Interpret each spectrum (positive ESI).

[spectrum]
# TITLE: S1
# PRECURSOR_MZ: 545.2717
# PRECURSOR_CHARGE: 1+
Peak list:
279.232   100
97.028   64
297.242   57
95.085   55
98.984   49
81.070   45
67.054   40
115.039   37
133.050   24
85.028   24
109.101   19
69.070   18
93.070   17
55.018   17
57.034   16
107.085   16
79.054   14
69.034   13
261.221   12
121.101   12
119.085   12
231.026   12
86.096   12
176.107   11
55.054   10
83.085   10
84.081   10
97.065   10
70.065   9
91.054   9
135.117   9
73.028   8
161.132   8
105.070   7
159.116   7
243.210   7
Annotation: Tentative formulas, best first: C25H41N2O11+ (score 0.34, explains 93%). By mass alone: 161.132 C12H17+, 135.117 C10H15+, 121.101 C9H13+, 119.085 C9H11+, 115.039 C5H7O3+, 109.101 C8H13+, 107.085 C8H11+, 105.070 C8H9+, 97.028 C5H5O2+, 95.085 C7H11+, 93.070 C7H9+, 91.054 C7H7+, 86.096 C5H12N+, 85.028 C4H5O2+, 84.081 C5H10N+, 83.085 C6H11+, 81.070 C6H9+, 79.054 C6H7+, 73.028 C3H5O2+, 70.065 C4H8N+, 69.070 C5H9+, 69.034 C4H5O+, 67.054 C5H7+, 57.034 C3H5O+, 55.054 C4H7+, 55.018 C3H3O+. Eluted at 5.0 min.

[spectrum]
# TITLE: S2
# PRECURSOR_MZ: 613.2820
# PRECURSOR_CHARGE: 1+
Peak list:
462.267   100
126.022   71 C2H8NO3S+
480.277   56
498.288   40
337.252   36
209.133   20
319.242   20
516.300   17 C26H46NO7S+ (H3NO3S lost)
227.143   16 C16H19O+
208.064   13 C7H14NO4S+
145.101   12 C11H13+
159.117   12 C12H15+
105.070   11 C8H9+
199.148   11 C15H19+
119.086   10 C9H11+
157.101   10 C12H13+
185.132   10 C14H17+
81.070   10 C6H9+
107.085   10 C8H11+
213.164   9 C16H21+
171.117   8 C13H15+
133.101   8 C10H13+
95.085   7 C7H11+
143.086   7 C11H11+
211.148   6 C16H19+
93.070   6 C7H9+
131.086   6 C10H11+
227.178   6 C17H23+
183.117   6 C14H15+
147.117   6 C11H15+
225.164   6 C17H21+
121.101   5 C9H13+
55.054   5 C4H7+
169.102   5 C13H13+
161.132   5 C12H17+
67.054   4 C5H7+
Annotation: Tentatively 3-Sulfocholyltaurine, CC(CCC(=O)NCCS(=O)(=O)O)C1CCC2C3C(O)CC4CC(OS(=O)(=O)O)CCC4(C)C3CC(O)C12C or a related isomer (C26H45NO10S2, [M+NH4]+). Class: Steroids and steroid derivatives. Confidence 0.52. Eluted at 4.8 min.
Chance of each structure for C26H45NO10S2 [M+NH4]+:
3-Sulfocholyltaurine, CC(CCC(=O)NCCS(=O)(=O)O)C1CCC2C3C(O)CC4CC(OS(=O)(=O)O)CCC4(C)C3CC(O)C12C, p=26%
CC(CCC(=O)NCCS(=O)(=O)O)C1CCC2C3C(OS(=O)(=O)O)CC4CC(O)CCC4(C)C3CC(O)C12C, p=16%
not listed, p=58%

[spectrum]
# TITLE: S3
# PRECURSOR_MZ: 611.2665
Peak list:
478.262   100 C22H40NO10+ (C4H7NS2 lost)
126.022   81 C2H8NO3S+
514.284   53 C26H44NO7S+ (H3NO3S lost)
335.237   43
460.251   26 C23H40O7S+•
496.273   25
208.064   23 C7H14NO4S+
227.143   20 C16H19O+
317.226   18
353.247   14
209.132   11
531.312   11 C26H47N2O7S+ (SO3 lost)
211.148   10 C16H19+
157.101   10 C12H13+
119.086   10 C9H11+
185.132   10 C14H17+
199.148   10 C15H19+
235.148   10
70.065   9 C4H8N+
86.096   9 C5H12N+
197.132   9 C15H17+
55.054   9 C4H7+
183.117   8 C14H15+
81.070   8 C6H9+
95.086   8 C7H11+
143.085   8 C11H11+
225.163   8 C17H21+
105.070   8 C8H9+
145.101   8 C11H13+
229.158   8 C16H21O+
169.101   8 C13H13+
107.086   8 C8H11+
108.012   7 C2H6NO2S+
171.117   7 C13H15+
133.101   7 C10H13+
123.080   7 C8H11O+
Annotation: Ion C26H47N2O10S2+, likely [M+NH4]+ of C26H43NO10S2; structure open. Confidence 0.85. Eluted at 4.9 min.
Chance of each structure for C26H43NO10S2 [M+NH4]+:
CC(CCC(=O)NCCS(=O)(=O)O)C1CCC2C3C(=O)CC4CC(OS(=O)(=O)O)CCC4(C)C3CC(O)C12C (in silico), p=6%
CC(CCC(=O)NCCS(=O)(=O)O)C1CCC2C3C(OS(=O)(=O)O)CC4CC(=O)CCC4(C)C3CC(O)C12C (in silico), p=4%
not listed, p=90%

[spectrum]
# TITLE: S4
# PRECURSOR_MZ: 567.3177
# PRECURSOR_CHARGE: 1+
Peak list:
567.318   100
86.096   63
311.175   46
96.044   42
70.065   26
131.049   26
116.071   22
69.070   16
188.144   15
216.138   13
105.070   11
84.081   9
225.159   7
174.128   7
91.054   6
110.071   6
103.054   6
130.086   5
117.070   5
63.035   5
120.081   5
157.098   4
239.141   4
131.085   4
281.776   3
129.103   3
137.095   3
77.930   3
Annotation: Tentative formulas, best first: C31H43N4O6+ (score 0.09, explains 97%). By mass alone: 174.128 C12H16N+, 131.085 C10H11+, 129.103 C6H13N2O+, 120.081 C8H10N+, 117.070 C9H9+, 116.071 C5H10NO2+, 110.071 C5H8N3+, 105.070 C8H9+, 103.054 C8H7+, 96.044 C5H6NO+, 91.054 C7H7+, 86.096 C5H12N+, 84.081 C5H10N+, 70.065 C4H8N+, 69.070 C5H9+. Commonly read as 86.096 (leucine or isoleucine immonium), 70.065 (proline immonium), though other structures fit. Eluted at 4.9 min.

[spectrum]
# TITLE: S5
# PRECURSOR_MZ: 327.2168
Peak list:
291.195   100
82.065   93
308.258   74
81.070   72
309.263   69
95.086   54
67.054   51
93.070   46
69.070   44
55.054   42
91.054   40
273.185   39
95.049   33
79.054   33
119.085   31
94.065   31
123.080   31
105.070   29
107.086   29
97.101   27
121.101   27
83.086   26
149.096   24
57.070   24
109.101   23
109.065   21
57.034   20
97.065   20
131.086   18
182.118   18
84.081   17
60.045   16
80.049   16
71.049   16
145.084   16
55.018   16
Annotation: Mass differences fit 2 H2O to 291.195, 3 H2O to 273.185. By mass alone: 149.096 C10H13O+, 123.080 C8H11O+, 121.101 C9H13+, 119.085 C9H11+, 109.101 C8H13+, 109.065 C7H9O+, 107.086 C8H11+, 105.070 C8H9+, 97.101 C7H13+, 97.065 C6H9O+, 95.086 C7H11+, 94.065 C6H8N+, 93.070 C7H9+, 91.054 C7H7+, 84.081 C5H10N+, 83.086 C6H11+, 82.065 C5H8N+, 81.070 C6H9+, 80.049 C5H6N+, 79.054 C6H7+, 71.049 C4H7O+, 69.070 C5H9+, 67.054 C5H7+, 60.045 C2H6NO+, 57.070 C4H9+, 57.034 C3H5O+, 55.054 C4H7+, 55.018 C3H3O+. Commonly read as 91.054 (benzyl or tropylium), 84.081 (lysine or pipecolate immonium), though other structures fit. Eluted at 4.9 min.

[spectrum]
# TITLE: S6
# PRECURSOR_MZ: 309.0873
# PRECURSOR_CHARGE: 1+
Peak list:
263.081   100 C16H11N2O2+ (CH2O2 lost)
309.087   93 precursor
206.084   33 C14H10N2+•
281.092   24 C16H13N2O3+ (CO lost)
81.070   11
205.076   9 C14H9N2+ (C3H4O4 lost)
180.081   8 C13H10N+ (C4H3NO4 lost)
235.086   8 C15H11N2O+ (C2H2O3 lost)
207.092   8 C14H11N2+ (C3H2O4 lost)
291.195   7
79.054   5 C6H7+
234.078   5
67.054   5 C5H7+
93.070   5
273.185   5
217.076   4 C15H9N2+ (C2H4O4 lost)
109.065   4
Annotation: [M+H]+ of C17H12N2O4, probably Flazin, O=C(O)c1cc2c([nH]c3ccccc32)c(-c2ccc(CO)o2)n1. Class: Harmala alkaloids. Confidence 0.71. Eluted at 4.9 min.
Chance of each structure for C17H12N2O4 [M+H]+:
Flazin, O=C(O)c1cc2c([nH]c3ccccc32)c(-c2ccc(CO)o2)n1, p=71%
not listed, p=29%

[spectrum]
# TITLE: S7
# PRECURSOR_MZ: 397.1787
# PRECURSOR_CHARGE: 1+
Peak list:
234.149   100 C14H20NO2+ (C5H9NO3S lost)
192.138   15 C12H18NO+
148.076   14 C9H10NO+
216.138   12 C14H18NO+ (C5H11NO4S lost)
176.107   9 C11H14NO+
59.049   5 C3H7O+
188.107   5 C12H14NO+
Annotation: Tentative composition C19H29N2O5S+. Confidence 0.56. Eluted at 4.8 min.

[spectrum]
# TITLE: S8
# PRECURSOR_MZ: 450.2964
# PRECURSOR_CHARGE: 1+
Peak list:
450.296   100 precursor
110.071   100 C5H8N3+
156.077   17 C6H10N3O2+
95.060   15 C5H7N2+
83.060   14 C4H7N2+
404.291   12 C23H38N3O3+ (CH2O2 lost)
120.081   8 C8H10N+
93.045   7 C5H5N2+
116.071   5 C5H10NO2+
67.054   5 C5H7+
112.087   5 C5H10N3+
81.070   5 C6H9+
50.033   4
70.065   4 C4H8N+
84.081   4 C5H10N+
Annotation: Ion C24H40N3O5+, likely [M+H]+ of C24H39N3O5; structure open. Class: Carboxylic acids and derivatives. Confidence 0.77. Eluted at 4.9 min.

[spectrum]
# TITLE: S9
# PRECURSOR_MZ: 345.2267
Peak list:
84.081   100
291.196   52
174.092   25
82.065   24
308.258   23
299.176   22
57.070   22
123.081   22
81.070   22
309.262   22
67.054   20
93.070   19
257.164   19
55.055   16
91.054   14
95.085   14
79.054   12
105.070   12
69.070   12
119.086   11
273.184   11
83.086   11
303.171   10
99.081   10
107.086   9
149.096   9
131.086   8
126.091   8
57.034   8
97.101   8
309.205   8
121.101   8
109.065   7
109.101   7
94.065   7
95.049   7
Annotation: Mass differences fit 3 H2O to 291.196. By mass alone: 131.086 C10H11+, 126.091 C7H12NO+, 123.081 C8H11O+, 121.101 C9H13+, 119.086 C9H11+, 109.101 C8H13+, 107.086 C8H11+, 105.070 C8H9+, 99.081 C6H11O+, 97.101 C7H13+, 95.085 C7H11+, 95.049 C6H7O+, 94.065 C6H8N+, 93.070 C7H9+, 91.054 C7H7+, 84.081 C5H10N+, 83.086 C6H11+, 82.065 C5H8N+, 81.070 C6H9+, 79.054 C6H7+, 69.070 C5H9+, 67.054 C5H7+, 57.070 C4H9+, 57.034 C3H5O+, 55.055 C4H7+. Commonly read as 84.081 (lysine or pipecolate immonium), though other structures fit. Eluted at 5.0 min.

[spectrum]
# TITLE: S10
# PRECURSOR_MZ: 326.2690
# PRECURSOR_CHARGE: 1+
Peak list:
308.258   100 C19H34NO2+ (H2O lost)
82.065   69 C5H8N+
145.084   34
144.081   32 C10H10N+ (C9H26O3 lost)
81.070   21 C6H9+
69.070   20 C5H9+
94.065   18 C6H8N+
93.070   18 C7H9+
55.054   17 C4H7+
67.054   16 C5H7+
326.271   14 precursor
91.054   14 C7H7+
290.247   14 C19H32NO+ (2 H2O lost)
105.070   12 C8H9+
97.101   12 C7H13+
60.045   12 C2H6NO+
95.085   12 C7H11+
83.086   11 C6H11+
112.076   11 C6H10NO+
57.070   11 C4H9+
79.054   10 C6H7+
110.060   10 C6H8NO+
80.049   9 C5H6N+
95.049   8 C6H7O+
107.085   8 C8H11+
181.159   7 C12H21O+ (C7H15NO2 lost)
56.050   6 C3H6N+
67.042   6
123.044   6 C7H7O2+
119.086   6 C9H11+
133.101   6 C10H13+ (C9H23NO3 lost)
70.065   5 C4H8N+
145.101   5 C11H13+ (C8H23NO3 lost)
117.070   5 C9H9+
278.247   5 C18H32NO+ (CH4O2 lost)
221.111   5
Annotation: A weak lead: SPB 19:3;O3, C19H35NO3, [M+H]+. Confidence 0.74. Eluted at 4.9 min.

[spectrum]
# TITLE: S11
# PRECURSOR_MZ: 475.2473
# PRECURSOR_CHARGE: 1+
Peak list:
85.028   100 C4H5O2+
475.246   75 precursor
120.081   17 C8H10N+
253.144   16 C14H21O4+
72.081   13 C4H10N+
81.070   12 C6H9+
84.081   12 C5H10N+
60.081   10 C3H10N+
130.086   9 C6H12NO2+
122.027   8 C3H8NO2S+
67.054   7 C5H7+
123.116   7 C9H15+
144.102   5 C7H14NO2+
116.070   5 C5H10NO2+
69.070   5 C5H9+
70.065   5 C4H8N+
110.071   5
86.096   4 C5H12N+
213.123   4 C10H17N2O3+
95.049   4 C6H7O+
164.037   4 C5H10NO3S+
151.111   4 C10H15O+
Annotation: Ion C22H39N2O7S+, likely [M+H]+ of C22H38N2O7S; structure open. Confidence 0.76. Eluted at 4.8 min.
Chance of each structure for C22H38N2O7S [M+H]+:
CCCCCC=CC(CC(=O)OC(CC(=O)[O-])C[N+](C)(C)C)SCC(NC(C)=O)C(=O)O (in silico), p=15%
not listed, p=85%

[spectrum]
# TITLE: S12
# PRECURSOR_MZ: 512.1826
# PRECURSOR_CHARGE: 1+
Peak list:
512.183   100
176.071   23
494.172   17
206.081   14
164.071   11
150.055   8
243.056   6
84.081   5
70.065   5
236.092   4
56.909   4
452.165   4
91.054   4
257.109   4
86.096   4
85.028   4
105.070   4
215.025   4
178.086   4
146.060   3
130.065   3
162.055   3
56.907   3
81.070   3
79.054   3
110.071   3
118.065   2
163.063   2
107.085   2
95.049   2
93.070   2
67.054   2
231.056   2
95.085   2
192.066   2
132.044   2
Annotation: Mass differences fit H2O to 494.172. By mass alone: 130.065 C9H8N+, 118.065 C8H8N+, 110.071 C5H8N3+, 107.085 C8H11+, 105.070 C8H9+, 95.085 C7H11+, 93.070 C7H9+, 91.054 C7H7+, 86.096 C5H12N+, 85.028 C4H5O2+, 84.081 C5H10N+, 81.070 C6H9+, 79.054 C6H7+, 70.065 C4H8N+, 67.054 C5H7+. Commonly read as 91.054 (benzyl or tropylium), 86.096 (leucine or isoleucine immonium), 84.081 (lysine or pipecolate immonium), though other structures fit. Eluted at 5.0 min.

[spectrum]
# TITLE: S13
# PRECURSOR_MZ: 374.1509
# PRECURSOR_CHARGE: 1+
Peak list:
374.151   100 precursor
243.056   17
88.076   13 C4H10NO+
231.057   8 C12H8FN2O2+ (C7H13NO2 lost)
215.025   7
356.142   5 C19H19FN3O3+ (H2O lost)
230.048   4 C12H7FN2O2+•
70.065   4 C4H8N+
188.165   3
81.070   3 C6H9+
93.070   3 C7H9+
86.096   3 C5H12N+
91.054   3 C7H7+
249.067   3 C12H10FN2O3+ (C7H11NO lost)
170.060   2 C11H8NO+
95.085   2 C7H11+
79.054   2 C6H7+
84.081   2 C5H10N+
105.070   2 C8H9+
67.054   2 C5H7+
107.086   2 C8H11+
272.084   2 C14H11FN3O2+ (C5H10O2 lost)
55.054   2 C4H7+
355.261   2
121.101   1 C9H13+
69.070   1 C5H9+
121.065   1
85.052   1
109.101   1 C8H13+
216.158   1
219.175   1
120.081   1 C8H10N+
157.102   1
62.060   1 C2H8NO+
135.117   1 C10H15+
295.093   1
Annotation: Tentatively N-acetylciprofloxacin, CC(=O)N1CCN(c2cc3c(cc2F)c(=O)c(C(=O)O)cn3C2CC2)CC1 (C19H20FN3O4, [M+H]+). Class: Quinolines and derivatives. A better scan would help confirm this. Confidence 0.68. Eluted at 5.0 min.
Chance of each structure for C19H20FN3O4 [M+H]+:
N-acetylciprofloxacin, CC(=O)N1CCN(c2cc3c(cc2F)c(=O)c(C(=O)O)cn3C2CC2)CC1, p=68%
not listed, p=32%

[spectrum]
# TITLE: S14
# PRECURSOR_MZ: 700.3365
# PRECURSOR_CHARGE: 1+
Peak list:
700.336   100 precursor
225.139   60
271.144   37
212.130   23
378.147   21
283.144   19
451.177   17
450.167   15 C21H31NaO7S+•
299.175   14
285.161   13
211.123   12
70.065   12 C4H8N+
86.096   11 C5H12N+
301.156   9
284.151   9 C11H26NO5S+
180.102   8 C10H14NO2+
267.150   8
120.081   8 C8H10N+
265.133   8
239.153   7
325.156   7
575.253   6 C27H43O11S+ (C5H12NNaO lost)
227.155   6
108.081   5 C7H10N+
134.097   5 C9H12N+
253.133   5
84.081   5 C5H10N+
122.096   4 C8H12N+
152.071   4 C8H10NO2+
136.075   4 C8H10NO+
224.131   4 C9H22NO3S+
626.082   4
326.164   4 C13H28NO6S+
132.081   4 C9H10N+
121.090   4
244.860   4
Annotation: Ion C32H55NNaO12S+, likely [M+Na]+ of C32H55NO12S; structure open. Another ion of the same compound would help confirm this. Confidence 0.71. Eluted at 4.8 min.

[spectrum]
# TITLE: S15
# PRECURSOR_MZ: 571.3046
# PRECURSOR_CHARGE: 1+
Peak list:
571.304   100 precursor
85.028   55 C4H5O2+
130.050   27 C5H8NO3+
91.054   19 C7H7+
84.045   18 C4H6NO+
60.081   17 C3H10N+
93.070   11 C7H9+
79.054   11 C6H7+
105.070   10 C8H9+
84.081   8 C5H10N+
131.086   8 C10H11+
144.102   8 C7H14NO2+
70.065   8 C4H8N+
81.070   7 C6H9+
86.096   6 C5H12N+
122.027   6 C3H8NO2S+
119.085   6 C9H11+
145.101   6 C11H13+
117.070   6 C9H9+
162.022   6 C5H8NO3S+
76.021   5 C2H6NS+
88.039   5 C3H6NO2+
67.054   5 C5H7+
107.085   4 C8H11+
95.086   4 C7H11+
185.132   4 C14H17+
56.050   4 C3H6N+
57.034   3 C3H5O+
133.101   3 C10H13+
211.148   3 C16H19+
121.101   3 C9H13+
130.086   3 C6H12NO2+
129.070   3 C10H9+
187.148   3 C14H19+
159.117   3 C12H15+
95.048   3 C6H7O+
Annotation: Tentative composition C26H48N2NaO8S+. Another ion of the same compound would help confirm this. Confidence 0.55. Eluted at 4.8 min.

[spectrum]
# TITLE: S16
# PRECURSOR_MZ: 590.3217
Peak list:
206.118   100 C12H16NO2+
107.049   83 C7H7O+
277.191   45
424.260   45
343.166   39
590.315   33 precursor
122.027   30
442.268   21 C21H42NNaO5P+ (C9H8O2 lost)
149.060   17 C9H9O2+
84.081   16 C5H10N+
70.065   12 C4H8N+
72.081   12 C4H10N+
136.076   10 C8H10NO+
220.132   10 C13H18NO2+
120.080   8 C8H10N+
86.097   8 C5H12N+
100.076   8 C5H10NO+
205.134   7
112.112   6 C7H14N+
164.071   6 C9H10NO2+
116.071   5 C5H10NO2+
284.773   5
425.243   5
460.798   5
131.086   4 C10H11+
91.054   4 C7H7+
135.940   4
241.215   4
Annotation: Tentative composition C30H50NNaO7P+. The call may need more than this one scan. Confidence 0.63. Eluted at 4.8 min.

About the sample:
Species: Mus musculus
Acquired on: Q Exactive
Study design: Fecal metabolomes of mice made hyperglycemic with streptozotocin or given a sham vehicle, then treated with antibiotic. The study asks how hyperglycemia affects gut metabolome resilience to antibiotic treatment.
Strain: C57BL/6J
Method: Q Exactive
Material: feces
Study: Hyperglycemic Gut Antibiotic Resilience
